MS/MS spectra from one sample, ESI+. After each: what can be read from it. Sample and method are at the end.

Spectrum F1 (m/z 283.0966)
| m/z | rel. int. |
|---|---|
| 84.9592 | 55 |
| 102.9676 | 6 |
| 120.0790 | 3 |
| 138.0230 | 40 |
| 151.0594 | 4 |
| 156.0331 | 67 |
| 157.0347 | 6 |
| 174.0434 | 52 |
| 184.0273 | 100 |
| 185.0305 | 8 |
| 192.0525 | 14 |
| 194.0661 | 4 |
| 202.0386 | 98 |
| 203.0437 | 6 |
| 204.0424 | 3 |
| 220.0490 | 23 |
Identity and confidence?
Likely calcium adduct ion: CaC11H19N2O4+. Confidence 0.78. tR 0.7 min.

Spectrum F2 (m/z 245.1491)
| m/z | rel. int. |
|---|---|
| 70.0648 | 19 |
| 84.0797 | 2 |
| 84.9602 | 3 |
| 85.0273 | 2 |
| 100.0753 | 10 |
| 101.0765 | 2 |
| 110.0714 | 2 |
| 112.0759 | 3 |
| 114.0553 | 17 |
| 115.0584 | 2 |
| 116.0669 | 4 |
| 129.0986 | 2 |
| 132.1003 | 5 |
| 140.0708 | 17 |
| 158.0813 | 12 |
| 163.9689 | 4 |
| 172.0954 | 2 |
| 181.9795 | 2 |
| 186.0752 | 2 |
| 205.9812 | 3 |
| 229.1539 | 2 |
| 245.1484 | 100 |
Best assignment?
Likely formula C11H21N2O4 ([M]+, ion C11H21N2O4+). Likely class: Carboxylic acids and derivatives. Confidence 0.89. tR 0.3 min.
Ranked candidates for C11H21N2O4 [M]+: C[N+](C)(C)C(CO)C(=O)N1CCCC1C(=O)O (in silico): 18%; other: 82%
Peak formulas, by exact mass: 245.1484 = precursor; 186.0752 = C8H12NO4+ loss of C3H9N; 172.0954 = C8H14NO3+ loss of C3H7NO; 158.0813 = C7H12NO3+ loss of C4H9NO; 140.0708 = C7H10NO2+; 114.0553 = C5H8NO2+; 112.0759 = C6H10NO+; 100.0753 = C5H10NO+; 85.0273 = C4H5O2+; 84.0797 = C5H10N+; 70.0648 = C4H8N+

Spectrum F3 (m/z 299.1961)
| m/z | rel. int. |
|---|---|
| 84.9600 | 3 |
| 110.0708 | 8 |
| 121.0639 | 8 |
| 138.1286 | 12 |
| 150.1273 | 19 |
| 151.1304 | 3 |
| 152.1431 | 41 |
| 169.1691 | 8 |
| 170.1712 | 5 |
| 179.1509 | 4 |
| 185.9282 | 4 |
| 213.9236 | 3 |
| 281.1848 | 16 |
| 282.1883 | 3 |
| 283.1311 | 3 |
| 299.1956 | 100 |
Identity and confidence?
Likely formula C15H26N2O4 ([M+H]+, ion C15H27N2O4+). Confidence 0.76. tR 0.5 min.
Ranked candidates for C15H26N2O4 [M+H]+: O=C(O)CCC(NCC1CCCN2CCCCC12)C(=O)O (in silico): 17%; other: 83%
Peak formulas, by exact mass: 299.1956 = precursor; 281.1848 = C15H25N2O3+ loss of H2O; 169.1691 = C10H21N2+; 152.1431 = C10H18N+; 150.1273 = C10H16N+; 121.0639 = C8H9O+

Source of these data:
Organism: Acinonyx jubatus
Mass spectrometer: maXis
Study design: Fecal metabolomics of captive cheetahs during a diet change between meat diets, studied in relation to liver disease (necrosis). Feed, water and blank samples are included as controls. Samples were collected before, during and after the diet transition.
Health: healthy
Treatment: diet change to new meat diet
Time: DAY 8
Method: C18 positive ESI maXis
Material: feces
Title: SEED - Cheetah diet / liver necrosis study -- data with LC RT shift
